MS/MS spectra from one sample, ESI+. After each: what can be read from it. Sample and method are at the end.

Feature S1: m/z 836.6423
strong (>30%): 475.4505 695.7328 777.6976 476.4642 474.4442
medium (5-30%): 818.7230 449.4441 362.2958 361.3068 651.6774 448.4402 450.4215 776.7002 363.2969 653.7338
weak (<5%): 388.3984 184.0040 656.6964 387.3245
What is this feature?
Best ion formula, uncertain: C49H89NO7P+. The selected precursor is its M+2 isotope peak. Retention 63.7 min.

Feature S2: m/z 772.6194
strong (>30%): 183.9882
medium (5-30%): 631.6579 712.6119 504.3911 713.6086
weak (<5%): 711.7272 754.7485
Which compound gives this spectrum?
Best ion formula, uncertain: C44H87NO7P+. Retention 63.1 min.

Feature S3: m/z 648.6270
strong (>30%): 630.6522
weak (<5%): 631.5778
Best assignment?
Ion formula C42H82NO3+; adduct and structure open. This scan alone may not settle the call. Much of the strong signal is not assigned to this ion. Retention 63.8 min.

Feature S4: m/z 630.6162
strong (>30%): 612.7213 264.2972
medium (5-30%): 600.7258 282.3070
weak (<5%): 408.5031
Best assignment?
Ion formula C42H80NO2+; adduct and structure open. This scan alone may not settle the call. Much of the strong signal is not assigned to this ion. Retention 63.8 min.

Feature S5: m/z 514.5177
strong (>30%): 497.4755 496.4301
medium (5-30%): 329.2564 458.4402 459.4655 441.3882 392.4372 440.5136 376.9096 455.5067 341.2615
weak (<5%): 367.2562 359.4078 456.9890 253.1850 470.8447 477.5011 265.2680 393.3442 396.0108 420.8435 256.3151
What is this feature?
Best ion formula, uncertain: C32H68NO3+. This scan alone may not settle the call. Retention 63.8 min.

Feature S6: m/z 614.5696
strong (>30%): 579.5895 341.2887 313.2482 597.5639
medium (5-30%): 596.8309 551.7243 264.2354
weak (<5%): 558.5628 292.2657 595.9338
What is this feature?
Best ion formula, uncertain: C37H76NO5+. This scan alone may not settle the call. Much of the strong signal is not assigned to this ion. Retention 63.3 min.

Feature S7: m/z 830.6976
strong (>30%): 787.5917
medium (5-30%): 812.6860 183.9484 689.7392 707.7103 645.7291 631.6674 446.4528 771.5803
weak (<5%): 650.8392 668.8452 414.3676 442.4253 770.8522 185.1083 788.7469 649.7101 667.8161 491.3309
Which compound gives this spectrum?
Ion formula C48H97NO7P+; adduct and structure open. This scan alone may not settle the call. Much of the strong signal is not assigned to this ion. Retention 62.7 min.

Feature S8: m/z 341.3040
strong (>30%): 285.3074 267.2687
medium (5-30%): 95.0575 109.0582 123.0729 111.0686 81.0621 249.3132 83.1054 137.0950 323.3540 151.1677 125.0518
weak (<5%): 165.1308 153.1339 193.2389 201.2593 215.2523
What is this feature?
Best ion formula, uncertain: C21H41O3+. Retention 63.6 min.

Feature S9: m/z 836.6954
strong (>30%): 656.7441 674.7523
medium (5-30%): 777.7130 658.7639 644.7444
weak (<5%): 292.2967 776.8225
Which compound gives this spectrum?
Ion formula C50H94NO8+; adduct and structure open. This scan alone may not settle the call. Much of the strong signal is not assigned to this ion. Retention 62.6 min.

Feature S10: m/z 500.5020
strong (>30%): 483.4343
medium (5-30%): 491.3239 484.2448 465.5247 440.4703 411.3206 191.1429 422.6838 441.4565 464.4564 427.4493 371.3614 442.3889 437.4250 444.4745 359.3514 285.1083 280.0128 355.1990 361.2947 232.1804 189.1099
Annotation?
Best ion formula, uncertain: C31H66NO3+. This scan alone may not settle the call. Retention 62.7 min.

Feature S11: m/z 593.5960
strong (>30%): 310.3099 [C20H40NO+] 327.3365 [C20H43N2O+]
medium (5-30%): 309.3263 [C20H41N2+]
weak (<5%): 593.5972 [C38H77N2O2+ precursor]
Best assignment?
Likely CCCCCCCCCCCCCCCCCC(=O)NCCNC(=O)CCCCCCCCCCCCCCCCC or a close isomer (C38H76N2O2, [M+H]+). Class: Fatty Acyls. (p = 0.75). Retention 62.7 min.
Possible structures for C38H76N2O2 [M+H]+ (probability): CCCCCCCCCCCCCCCCCC(=O)NCCNC(=O)CCCCCCCCCCCCCCCCC 75%; not listed 25%

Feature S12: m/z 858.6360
strong (>30%): 474.4406
medium (5-30%): 385.3082 [C26H41O2+] 840.7007
weak (<5%): 717.6821
Identity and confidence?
Ion formula C51H89NO7P+; adduct and structure open. Class: Glycerophospholipids. This scan alone may not settle the call. (p = 0.96). Retention 62.9 min.

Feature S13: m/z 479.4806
strong (>30%): 479.4827 [C32H63O2+ precursor] 425.4351 [C28H57O2+ loss of C4H6]
medium (5-30%): 95.0852 [C7H11+] 97.1009 [C7H13+] 109.1009 [C8H13+] 123.1167 [C9H15+] 111.1167 [C8H15+]
weak (<5%): 137.1324 [C10H17+] 405.4090 [C28H53O+ loss of C4H10O] 135.1168 [C10H15+] 149.1324 [C11H17+] 139.1116 [C9H15O+] 153.1273 [C10H17O+] 163.1480 [C12H19+] 125.1323 [C9H17+] 181.1588 [C12H21O+] 407.4257 125.0961 [C8H13O+] 167.1430 121.1011 389.4143 103.0752
Identity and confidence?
Best ion formula, uncertain: C32H63O2+. (p = 0.58). Retention 63.7 min.

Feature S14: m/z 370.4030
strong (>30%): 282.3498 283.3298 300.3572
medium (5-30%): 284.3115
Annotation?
Ion formula C24H52NO+; adduct and structure open. This scan alone may not settle the call. Much of the strong signal is not assigned to this ion. Retention 63.8 min.

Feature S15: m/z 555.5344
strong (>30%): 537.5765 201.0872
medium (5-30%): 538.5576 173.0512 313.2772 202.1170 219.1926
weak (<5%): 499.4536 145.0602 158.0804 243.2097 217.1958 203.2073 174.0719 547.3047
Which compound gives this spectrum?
Best ion formula, uncertain: C35H71O4+. This scan alone may not settle the call. Retention 63.4 min.

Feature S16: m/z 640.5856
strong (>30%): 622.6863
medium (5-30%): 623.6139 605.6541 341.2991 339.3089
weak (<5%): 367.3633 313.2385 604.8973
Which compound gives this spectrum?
Best ion formula, uncertain: C39H78NO5+. Much of the strong signal is not assigned to this ion. Retention 63.4 min.

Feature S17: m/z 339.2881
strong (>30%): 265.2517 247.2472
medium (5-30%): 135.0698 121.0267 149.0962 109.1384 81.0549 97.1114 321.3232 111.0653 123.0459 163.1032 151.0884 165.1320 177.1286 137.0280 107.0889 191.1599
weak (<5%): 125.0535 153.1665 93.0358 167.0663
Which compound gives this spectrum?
Likely formula C21H38O3 ([M+H]+, ion C21H39O3+). Retention 63.5 min.

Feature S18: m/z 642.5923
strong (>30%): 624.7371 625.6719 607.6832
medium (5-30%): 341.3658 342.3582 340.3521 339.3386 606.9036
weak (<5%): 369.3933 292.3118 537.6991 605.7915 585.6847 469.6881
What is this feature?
Reads as inorganic or metal-containing ion. (p = 0.65). Retention 63.6 min.

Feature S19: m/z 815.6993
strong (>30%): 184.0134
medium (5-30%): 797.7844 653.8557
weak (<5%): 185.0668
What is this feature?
Likely the lipid SM 42:1;O2 (C47H96N2O6P, [M]+). This scan alone may not settle the call. (p = 0.71). Retention 63.9 min.

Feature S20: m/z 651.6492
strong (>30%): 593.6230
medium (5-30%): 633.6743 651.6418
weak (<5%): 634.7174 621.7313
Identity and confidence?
Reads as inorganic or metal-containing ion. This scan alone may not settle the call. (p = 0.78). Retention 62.7 min.

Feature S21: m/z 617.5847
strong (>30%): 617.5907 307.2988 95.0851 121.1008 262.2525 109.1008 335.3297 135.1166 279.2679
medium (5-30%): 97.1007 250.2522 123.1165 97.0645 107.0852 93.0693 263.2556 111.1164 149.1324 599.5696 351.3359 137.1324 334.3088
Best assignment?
Candidate ion formulas, none certain: C41H77O3+, score 0.87. If right, neutral C41H76O3, [M+H]+. If C41H77O3+: fragment formulas: 335.3297 C23H43O+, 307.2988 C21H39O+, 279.2679 C19H35O+, 149.1324 C11H17+, 137.1324 C10H17+, 135.1166 C10H15+, 123.1165 C9H15+, 121.1008 C9H13+, 111.1164 C8H15+, 109.1008 C8H13+, 107.0852 C8H11+, 97.1007 C7H13+, 97.0645 C6H9O+, 95.0851 C7H11+, 93.0693 C7H9+. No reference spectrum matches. Retention 63.2 min.

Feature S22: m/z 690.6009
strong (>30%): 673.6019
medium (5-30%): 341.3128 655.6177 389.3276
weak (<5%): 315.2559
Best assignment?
Ion formula C43H80NO5+; adduct and structure open. This scan alone may not settle the call. Retention 63.3 min.

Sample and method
Organism: Homo sapiens
Instrument: LTQ Orbitrap Velos
Time: 12 hours
Material: Calu-3 2B4 cells
Treatment: MERS-CoV delta16 mutant infection
Method: lipidomics, positive mode
Study: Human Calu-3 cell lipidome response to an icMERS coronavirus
